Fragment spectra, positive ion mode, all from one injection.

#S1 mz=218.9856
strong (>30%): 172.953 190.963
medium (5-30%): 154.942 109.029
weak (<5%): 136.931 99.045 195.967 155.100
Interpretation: Reads as inorganic or metal-containing ion. RT 1883 s.

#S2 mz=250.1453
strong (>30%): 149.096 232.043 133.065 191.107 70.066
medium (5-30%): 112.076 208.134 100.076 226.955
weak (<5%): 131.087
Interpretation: Fragments with one fitting formula: 70.066 C4H8N+. Often a marker: 70.066 (proline immonium); isomers are possible. No formula scored well. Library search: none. RT 1884 s.

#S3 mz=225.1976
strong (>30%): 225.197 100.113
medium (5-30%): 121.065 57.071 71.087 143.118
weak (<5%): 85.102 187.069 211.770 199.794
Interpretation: Fragments with one fitting formula: 100.113 C6H14N+, 85.102 C6H13+, 71.087 C5H11+, 57.071 C4H9+. No formula scored well. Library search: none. RT 1884 s.

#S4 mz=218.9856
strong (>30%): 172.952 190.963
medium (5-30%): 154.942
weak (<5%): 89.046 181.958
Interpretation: Reads as inorganic or metal-containing ion. RT 1884 s.

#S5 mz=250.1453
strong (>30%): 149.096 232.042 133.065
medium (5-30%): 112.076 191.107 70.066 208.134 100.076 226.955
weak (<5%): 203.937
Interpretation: Fragments with one fitting formula: 70.066 C4H8N+. Often a marker: 70.066 (proline immonium); isomers are possible. No formula scored well. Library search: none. RT 1885 s.

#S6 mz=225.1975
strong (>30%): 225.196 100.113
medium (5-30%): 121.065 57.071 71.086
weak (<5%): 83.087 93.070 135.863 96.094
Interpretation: Fragments with one fitting formula: 100.113 C6H14N+, 83.087 C6H11+, 71.086 C5H11+, 57.071 C4H9+. No formula scored well. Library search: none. RT 1886 s.

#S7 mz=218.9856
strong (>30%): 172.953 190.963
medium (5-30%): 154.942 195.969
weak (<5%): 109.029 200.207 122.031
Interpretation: Reads as inorganic or metal-containing ion. RT 1886 s.

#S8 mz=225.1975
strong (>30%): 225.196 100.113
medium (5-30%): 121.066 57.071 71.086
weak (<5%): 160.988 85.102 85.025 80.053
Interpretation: Fragments with one fitting formula: 100.113 C6H14N+, 85.102 C6H13+, 71.086 C5H11+, 57.071 C4H9+. No formula scored well. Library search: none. RT 1887 s.

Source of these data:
Source: Streptomyces coelicolor
Instrument: Diones UltiMate 3000
Preparation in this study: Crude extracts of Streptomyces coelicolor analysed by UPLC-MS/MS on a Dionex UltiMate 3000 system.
Study: Streptomyces data August 2019
Tags: Streptomyces
